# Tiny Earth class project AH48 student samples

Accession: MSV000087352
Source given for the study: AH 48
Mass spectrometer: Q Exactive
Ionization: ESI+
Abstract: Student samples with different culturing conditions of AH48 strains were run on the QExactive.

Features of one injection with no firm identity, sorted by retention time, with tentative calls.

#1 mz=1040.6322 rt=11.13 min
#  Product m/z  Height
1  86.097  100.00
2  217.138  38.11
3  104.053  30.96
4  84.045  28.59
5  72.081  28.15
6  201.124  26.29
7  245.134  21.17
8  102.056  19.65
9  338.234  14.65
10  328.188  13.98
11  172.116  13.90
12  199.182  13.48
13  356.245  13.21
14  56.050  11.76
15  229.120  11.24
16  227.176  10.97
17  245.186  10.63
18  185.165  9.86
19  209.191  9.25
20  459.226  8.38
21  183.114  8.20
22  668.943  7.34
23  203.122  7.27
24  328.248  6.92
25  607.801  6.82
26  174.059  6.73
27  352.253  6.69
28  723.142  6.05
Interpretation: No annotation.

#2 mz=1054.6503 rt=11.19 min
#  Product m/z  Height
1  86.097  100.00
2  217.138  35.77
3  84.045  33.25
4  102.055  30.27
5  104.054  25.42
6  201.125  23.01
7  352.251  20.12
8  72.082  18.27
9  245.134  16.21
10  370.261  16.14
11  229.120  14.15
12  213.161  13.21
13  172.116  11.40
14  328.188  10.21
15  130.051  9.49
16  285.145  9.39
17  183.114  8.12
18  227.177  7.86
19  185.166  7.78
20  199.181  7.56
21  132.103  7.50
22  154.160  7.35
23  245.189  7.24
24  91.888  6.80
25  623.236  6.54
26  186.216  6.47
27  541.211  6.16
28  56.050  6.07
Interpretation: Not annotated.

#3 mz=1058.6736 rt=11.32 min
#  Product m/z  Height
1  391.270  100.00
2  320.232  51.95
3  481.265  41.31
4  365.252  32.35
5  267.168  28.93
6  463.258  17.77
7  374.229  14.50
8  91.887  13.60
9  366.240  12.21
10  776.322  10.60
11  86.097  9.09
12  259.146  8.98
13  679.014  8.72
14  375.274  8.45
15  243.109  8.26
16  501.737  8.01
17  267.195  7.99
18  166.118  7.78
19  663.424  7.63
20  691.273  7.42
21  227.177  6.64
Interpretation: Tentatively CC(C)CCCCCCCCCCC1OC(=O)C(CC(C)C)NC(=O)C(CC(C)C)NC(=O)C(CC(=O)O)NC(=O)C(C(C)C)NC(=O)C(CC(C)C)NC(=O)C(CC(C)C)NC(=O)C(CCC(=O)O)NC1=O or a related isomer (C53H93N7O13, [M+Na]+). Likely class: Peptidomimetics.
Peak formulas, by exact mass: 86.097: C5H12N+ | 243.109: C9H15N4O4+ | 320.232: C16H31N3NaO2+

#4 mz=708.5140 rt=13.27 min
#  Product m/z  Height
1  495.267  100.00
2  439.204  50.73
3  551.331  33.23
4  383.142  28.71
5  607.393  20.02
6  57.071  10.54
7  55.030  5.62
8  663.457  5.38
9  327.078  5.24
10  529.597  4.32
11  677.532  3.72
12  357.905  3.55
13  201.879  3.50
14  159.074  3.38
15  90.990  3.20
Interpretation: No annotation.

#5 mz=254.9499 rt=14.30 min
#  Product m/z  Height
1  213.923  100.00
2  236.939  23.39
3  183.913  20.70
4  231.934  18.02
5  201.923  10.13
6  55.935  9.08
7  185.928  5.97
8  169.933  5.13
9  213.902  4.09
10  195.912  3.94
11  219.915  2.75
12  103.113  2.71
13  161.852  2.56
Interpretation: Reads as inorganic or metal-containing ion.
